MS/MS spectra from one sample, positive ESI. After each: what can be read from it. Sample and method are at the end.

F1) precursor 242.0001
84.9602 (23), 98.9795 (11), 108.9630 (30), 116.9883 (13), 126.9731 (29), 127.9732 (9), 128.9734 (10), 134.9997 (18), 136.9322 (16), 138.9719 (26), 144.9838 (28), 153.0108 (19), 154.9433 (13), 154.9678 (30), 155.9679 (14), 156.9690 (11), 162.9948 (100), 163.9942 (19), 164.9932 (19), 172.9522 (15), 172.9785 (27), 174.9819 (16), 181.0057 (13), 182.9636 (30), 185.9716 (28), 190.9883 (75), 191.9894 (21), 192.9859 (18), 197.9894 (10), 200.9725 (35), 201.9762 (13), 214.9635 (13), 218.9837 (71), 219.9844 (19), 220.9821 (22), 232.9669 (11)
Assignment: Reads as inorganic or metal-containing ion. RT 13 s.

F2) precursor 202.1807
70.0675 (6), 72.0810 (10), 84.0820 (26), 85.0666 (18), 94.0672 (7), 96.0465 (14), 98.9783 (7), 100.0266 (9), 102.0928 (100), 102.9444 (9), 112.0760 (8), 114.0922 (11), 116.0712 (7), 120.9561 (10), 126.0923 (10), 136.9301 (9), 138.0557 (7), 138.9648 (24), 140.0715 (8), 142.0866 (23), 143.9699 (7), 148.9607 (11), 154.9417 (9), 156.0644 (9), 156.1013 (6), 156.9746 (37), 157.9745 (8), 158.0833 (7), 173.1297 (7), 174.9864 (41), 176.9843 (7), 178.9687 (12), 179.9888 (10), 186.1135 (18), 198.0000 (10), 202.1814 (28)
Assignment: Tentatively 4-Hydroxy-1-(2-hydroxyethyl)-2,2,6,6-tetramethylpiperidine, CC1(C)CC(O)CC(C)(C)N1CCO or a related isomer (C11H23NO2, [M+H]+). Much of the strong signal is not assigned to this ion. RT 16 s.

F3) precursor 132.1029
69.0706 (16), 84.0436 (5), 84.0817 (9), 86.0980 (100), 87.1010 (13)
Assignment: Tentatively Leucine, CC(C)CC(N)C(=O)O or a related isomer (C6H13NO2, [M+H]+). Class: Carboxylic acids and derivatives. RT 21 s.
Fragment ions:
  69.0706 C5H9+ loss of CH5NO2
  84.0817 C5H10N+ loss of CH4O2
  86.0980 C5H12N+ loss of CH2O2
Chance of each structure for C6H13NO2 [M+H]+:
  Leucine, CC(C)CC(N)C(=O)O, p=0.63
  Isoleucine, CCC(C)C(N)C(=O)O, p=0.05
  none of these, p=0.32

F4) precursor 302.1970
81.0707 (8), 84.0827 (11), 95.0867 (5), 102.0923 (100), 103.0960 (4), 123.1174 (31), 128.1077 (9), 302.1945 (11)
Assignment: [M+H]+ of C15H27NO5; best candidate, uncertain: CC1(C)CC(OC(=O)CCC(=O)O)CC(C)(C)N1CCO. RT 64 s.
Fragment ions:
  81.0707 C6H9+
  84.0827 C5H10N+
  95.0867 C7H11+
  102.0923 C5H12NO+
  123.1174 C9H15+ loss of C6H13NO5
  128.1077 C7H14NO+ loss of C8H14O4
Chance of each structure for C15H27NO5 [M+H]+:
  CC1(C)CC(OC(=O)CCC(=O)O)CC(C)(C)N1CCO, p=0.66
  CC1(C)CC(O)CC(C)(C)N1CCOC(=O)CCC(=O)O, p=0.05
  CCON1C(C)(C)CC(OC(=O)CCC(=O)O)CC1(C)C, p=0.04
  CC(O)N1C(C)(C)CC(OC(=O)CCC(=O)O)CC1(C)C, p=0.03
  none of these, p=0.22

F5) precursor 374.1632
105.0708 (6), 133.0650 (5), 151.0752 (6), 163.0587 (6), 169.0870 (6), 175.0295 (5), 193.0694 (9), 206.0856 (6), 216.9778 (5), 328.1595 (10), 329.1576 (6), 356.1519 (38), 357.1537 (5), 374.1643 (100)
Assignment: Likely formula C17H27NO6S ([M+H]+, ion C17H28NO6S+). RT 147 s.

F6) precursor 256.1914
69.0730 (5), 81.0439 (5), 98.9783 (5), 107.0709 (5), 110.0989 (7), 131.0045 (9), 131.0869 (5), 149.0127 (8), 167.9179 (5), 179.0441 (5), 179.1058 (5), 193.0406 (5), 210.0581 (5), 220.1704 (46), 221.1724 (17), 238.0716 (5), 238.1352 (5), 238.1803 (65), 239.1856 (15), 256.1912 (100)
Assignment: Likely formula C14H25NO3 ([M+H]+, ion C14H26NO3+). RT 158 s.
Fragment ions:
  107.0709 C4H11O3+ loss of C10H15N
  131.0869 C10H11+ loss of C4H15NO3
  220.1704 C14H22NO+ loss of 2 H2O
  238.1803 C14H24NO2+ loss of H2O
  256.1912 C14H26NO3+ (precursor)

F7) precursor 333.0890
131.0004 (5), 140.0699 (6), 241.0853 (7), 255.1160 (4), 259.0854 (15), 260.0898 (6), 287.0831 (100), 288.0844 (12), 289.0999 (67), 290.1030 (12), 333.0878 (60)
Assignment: Likely formula C19H12N2O4 ([M+H]+, ion C19H13N2O4+). RT 178 s.
Fragment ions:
  287.0831 C18H11N2O2+ loss of CH2O2
  289.0999 C18H13N2O2+ loss of CO2
  333.0878 C19H13N2O4+ (precursor)
Chance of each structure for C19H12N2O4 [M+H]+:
  O=C(O)C1=C2C(O)=Nc3cccc(c32)C2(C1)C(O)=Nc1ccccc12, p=0.13
  O=C(O)c1c2[nH]c3ccc(O)cc3c2cc2[nH]c3ccc(O)cc3c12, p=0.07
  none of these, p=0.80

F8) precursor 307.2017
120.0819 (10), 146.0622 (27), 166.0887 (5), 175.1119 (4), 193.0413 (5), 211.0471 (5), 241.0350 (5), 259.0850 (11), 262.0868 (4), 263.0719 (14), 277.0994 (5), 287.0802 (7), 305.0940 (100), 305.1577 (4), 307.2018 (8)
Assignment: By mass alone: 166.0887 C9H12NO2+, 120.0819 C8H10N+. RT 178 s.

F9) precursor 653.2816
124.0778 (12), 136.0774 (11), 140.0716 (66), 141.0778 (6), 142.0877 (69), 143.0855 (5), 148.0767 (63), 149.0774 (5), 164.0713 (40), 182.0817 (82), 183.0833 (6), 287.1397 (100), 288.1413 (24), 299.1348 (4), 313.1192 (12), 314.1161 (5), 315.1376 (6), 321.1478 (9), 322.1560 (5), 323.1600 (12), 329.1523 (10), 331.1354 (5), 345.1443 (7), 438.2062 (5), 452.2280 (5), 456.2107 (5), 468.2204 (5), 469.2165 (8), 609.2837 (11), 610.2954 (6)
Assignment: Best ion formula, uncertain: C33H41N4O10+. RT 189 s.
Fragment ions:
  124.0778 C7H10NO+
  136.0774 C8H10NO+
  140.0716 C7H10NO2+
  142.0877 C7H12NO2+
  143.0855 C11H11+
  148.0767 C9H10NO+
  164.0713 C9H10NO2+
  182.0817 C9H12NO3+
  287.1397 C16H19N2O3+
  313.1192 C17H17N2O4+
  314.1161 C16H16N3O4+
  315.1376 C17H19N2O4+
  321.1478 C16H21N2O5+
  322.1560 C19H20N3O2+
  329.1523 C18H21N2O4+
  456.2107 C31H26N3O+ loss of C2H15NO9
  468.2204 C30H30NO4+ loss of C3H11N3O6
  469.2165 C29H29N2O4+ loss of C4H12N2O6

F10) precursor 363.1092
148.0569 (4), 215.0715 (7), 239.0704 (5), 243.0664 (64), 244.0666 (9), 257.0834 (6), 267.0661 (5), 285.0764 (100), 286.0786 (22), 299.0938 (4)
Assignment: Likely formula C18H18O8 ([M+H]+, ion C18H19O8+). RT 190 s.
Fragment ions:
  215.0715 C13H11O3+ loss of C5H8O5
  239.0704 C15H11O3+ loss of C3H8O5
  243.0664 C14H11O4+ loss of C4H8O4
  257.0834 C15H13O4+ loss of C3H6O4
  267.0661 C16H11O4+ loss of C2H8O4
  285.0764 C16H13O5+ loss of C2H6O3
  299.0938 C17H15O5+ loss of CH2O2 + H2O

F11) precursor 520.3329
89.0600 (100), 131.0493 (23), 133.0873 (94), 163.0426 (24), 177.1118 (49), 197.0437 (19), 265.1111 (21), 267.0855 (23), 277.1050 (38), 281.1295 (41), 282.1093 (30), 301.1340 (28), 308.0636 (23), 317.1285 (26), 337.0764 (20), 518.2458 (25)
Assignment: Best ion formula, uncertain: C22H50NO12+. RT 198 s.

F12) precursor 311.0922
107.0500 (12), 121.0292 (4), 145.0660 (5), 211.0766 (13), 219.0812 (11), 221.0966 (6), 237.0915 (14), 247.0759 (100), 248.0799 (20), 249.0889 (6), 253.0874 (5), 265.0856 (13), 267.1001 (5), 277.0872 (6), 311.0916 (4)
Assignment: Likely formula C18H14O5 ([M+H]+, ion C18H15O5+). RT 210 s.
Fragment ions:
  107.0500 C7H7O+
  121.0292 C7H5O2+ loss of C11H10O3
  145.0660 C10H9O+ loss of C8H6O4
  211.0766 C14H11O2+ loss of C4H4O3
  219.0812 C16H11O+ loss of C2H4O4
  221.0966 C16H13O+ loss of C2H2O4
  237.0915 C16H13O2+ loss of C2H2O3
  247.0759 C17H11O2+ loss of CH2O2 + H2O
  253.0874 C16H13O3+ loss of C2H2O2
  311.0916 C18H15O5+ (precursor)

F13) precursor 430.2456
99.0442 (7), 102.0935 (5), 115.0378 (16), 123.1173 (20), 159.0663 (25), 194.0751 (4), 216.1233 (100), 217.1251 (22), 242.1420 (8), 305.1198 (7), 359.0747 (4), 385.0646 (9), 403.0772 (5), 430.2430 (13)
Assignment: [M+H]+ of C21H35NO8, probably COC(=O)CCC(=O)OCCN1C(C)(C)CC(OC(=O)CCC(=O)OC)CC1(C)C. RT 211 s.
Fragment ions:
  99.0442 C5H7O2+
  123.1173 C9H15+
  159.0663 C7H11O4+ from *CCOC(=O)CCC(=O)OC
  216.1233 C10H18NO4+
  242.1420 C12H20NO4+ loss of C9H16O4
  430.2430 C21H36NO8+ (precursor)
Chance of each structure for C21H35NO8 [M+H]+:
  COC(=O)CCC(=O)OCCN1C(C)(C)CC(OC(=O)CCC(=O)OC)CC1(C)C, p=0.76
  none of these, p=0.24

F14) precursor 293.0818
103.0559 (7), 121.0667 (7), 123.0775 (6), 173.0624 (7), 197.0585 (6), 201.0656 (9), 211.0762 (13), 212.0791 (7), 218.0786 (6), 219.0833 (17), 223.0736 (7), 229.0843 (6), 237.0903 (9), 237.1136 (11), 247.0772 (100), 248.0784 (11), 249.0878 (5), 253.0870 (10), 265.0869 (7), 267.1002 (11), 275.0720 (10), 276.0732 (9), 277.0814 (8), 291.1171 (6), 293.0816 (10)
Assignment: Likely formula C18H12O4 ([M+H]+, ion C18H13O4+). This scan alone may not settle the call. RT 212 s.
Fragment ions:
  103.0559 C8H7+ loss of C10H6O4
  211.0762 C14H11O2+ loss of C4H2O2
  219.0833 C16H11O+ loss of C2H2O3
  247.0772 C17H11O2+ loss of CH2O2
  265.0869 C17H13O3+ loss of CO
  275.0720 C18H11O3+ loss of H2O
  293.0816 C18H13O4+ (precursor)
Chance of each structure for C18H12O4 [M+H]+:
  Polyporic acid, O=C1C(O)=C(c2ccccc2)C(=O)C(O)=C1c1ccccc1, p=0.09
  Tanshinol A, Cc1coc2c1C(=O)C(=O)c1c-2ccc2c(CO)cccc12, p=0.06
  O=C1C(O)=CC2=COC(=O)C3C=CC(c4ccccc4)=C1C23, p=0.05
  2,3-bis(4-hydroxyphenyl)cyclohexa-2,5-diene-1,4-dione, O=C1C=CC(=O)C(c2ccc(O)cc2)=C1c1ccc(O)cc1, p=0.03
  none of these, p=0.77

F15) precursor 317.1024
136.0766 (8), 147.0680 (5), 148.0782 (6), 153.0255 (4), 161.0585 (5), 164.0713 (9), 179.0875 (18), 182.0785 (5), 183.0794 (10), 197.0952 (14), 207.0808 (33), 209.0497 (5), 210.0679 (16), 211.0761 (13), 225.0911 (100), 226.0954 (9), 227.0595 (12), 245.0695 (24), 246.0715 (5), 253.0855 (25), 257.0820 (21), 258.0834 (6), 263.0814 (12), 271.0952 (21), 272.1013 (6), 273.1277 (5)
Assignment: Best ion formula, uncertain: C17H17O6+. This ion alone may not settle the call. RT 214 s.
Fragment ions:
  179.0875 C14H11+ loss of C3H6O6
  207.0808 C15H11O+ loss of C2H6O5
  211.0761 C14H11O2+ loss of C3H6O4
  225.0911 C15H13O2+ loss of C2H4O4
  257.0820 C15H13O4+ loss of C2H4O2

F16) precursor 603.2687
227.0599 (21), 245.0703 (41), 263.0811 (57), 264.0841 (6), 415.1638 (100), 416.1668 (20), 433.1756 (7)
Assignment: Tentative formulas, best first: C32H40N2NaO8+ (98% of fragment height). RT 215 s.

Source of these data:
Source: Ceratotherium simum simum
MS platform: maXis
Preparation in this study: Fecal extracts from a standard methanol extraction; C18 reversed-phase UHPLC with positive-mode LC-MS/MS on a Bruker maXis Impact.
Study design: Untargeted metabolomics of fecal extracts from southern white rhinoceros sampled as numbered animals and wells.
This injection: extract: methanol; material: feces; method: C18 RP-UHPLC, positive mode, Bruker maXis Impact
Project: SD Zoo - TheWilds - Maxis
